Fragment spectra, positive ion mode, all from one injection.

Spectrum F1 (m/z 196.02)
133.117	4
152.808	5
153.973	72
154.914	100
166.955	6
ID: Likely inorganic or metal-containing ion. This scan alone may not settle the call. (p = 0.78). Retention time: 22.6 min.

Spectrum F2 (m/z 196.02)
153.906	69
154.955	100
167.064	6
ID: Likely inorganic or metal-containing ion. (p = 0.80). Retention time: 22.6 min.

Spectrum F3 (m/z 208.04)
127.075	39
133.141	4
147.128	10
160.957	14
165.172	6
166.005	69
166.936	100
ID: Likely inorganic or metal-containing ion. This scan alone may not settle the call. (p = 0.77). Retention time: 22.5 min.

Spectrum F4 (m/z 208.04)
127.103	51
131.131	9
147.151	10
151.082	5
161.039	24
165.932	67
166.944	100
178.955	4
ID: Likely inorganic or metal-containing ion. This scan alone may not settle the call. (p = 0.77). Retention time: 22.6 min.

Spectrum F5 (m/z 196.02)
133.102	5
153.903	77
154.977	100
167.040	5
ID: Likely inorganic or metal-containing ion. This scan alone may not settle the call. (p = 0.78). Retention time: 22.5 min.

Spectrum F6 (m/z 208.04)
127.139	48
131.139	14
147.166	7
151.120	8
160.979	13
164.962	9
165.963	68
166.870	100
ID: Likely inorganic or metal-containing ion. (p = 0.80). Retention time: 22.6 min.

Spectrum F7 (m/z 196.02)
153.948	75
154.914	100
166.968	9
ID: Likely inorganic or metal-containing ion. (p = 0.80). Retention time: 22.6 min.

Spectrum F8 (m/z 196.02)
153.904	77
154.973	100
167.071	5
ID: Likely inorganic or metal-containing ion. This scan alone may not settle the call. (p = 0.78). Retention time: 22.5 min.

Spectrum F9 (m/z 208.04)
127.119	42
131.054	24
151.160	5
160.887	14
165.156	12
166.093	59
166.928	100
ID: Likely inorganic or metal-containing ion. This scan alone may not settle the call. (p = 0.78). Retention time: 22.6 min.

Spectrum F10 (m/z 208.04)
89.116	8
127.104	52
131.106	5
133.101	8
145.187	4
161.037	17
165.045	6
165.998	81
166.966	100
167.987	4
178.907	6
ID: Likely inorganic or metal-containing ion. This scan alone may not settle the call. (p = 0.75). Retention time: 22.6 min.

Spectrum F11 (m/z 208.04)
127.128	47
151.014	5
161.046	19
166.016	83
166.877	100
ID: Likely inorganic or metal-containing ion. This scan alone may not settle the call. (p = 0.78). Retention time: 22.5 min.

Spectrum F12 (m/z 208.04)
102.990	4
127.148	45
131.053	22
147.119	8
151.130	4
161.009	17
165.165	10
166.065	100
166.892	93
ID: Likely inorganic or metal-containing ion. This scan alone may not settle the call. (p = 0.78). Retention time: 22.6 min.

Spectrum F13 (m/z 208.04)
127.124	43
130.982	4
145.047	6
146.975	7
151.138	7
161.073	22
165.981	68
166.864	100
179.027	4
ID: Likely inorganic or metal-containing ion. (p = 0.80). Retention time: 22.5 min.

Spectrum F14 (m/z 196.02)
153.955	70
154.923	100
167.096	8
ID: Likely inorganic or metal-containing ion. This scan alone may not settle the call. (p = 0.78). Retention time: 22.6 min.

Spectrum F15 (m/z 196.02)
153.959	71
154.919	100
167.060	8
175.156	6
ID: Likely inorganic or metal-containing ion. This scan alone may not settle the call. (p = 0.78). Retention time: 22.5 min.

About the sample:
Organism or sample type: Thalassiosira pseudonana
Acquired on: Thermo Scientific LTQ FT Ultra
Extract: 90:10 water:acetonitrile
Method: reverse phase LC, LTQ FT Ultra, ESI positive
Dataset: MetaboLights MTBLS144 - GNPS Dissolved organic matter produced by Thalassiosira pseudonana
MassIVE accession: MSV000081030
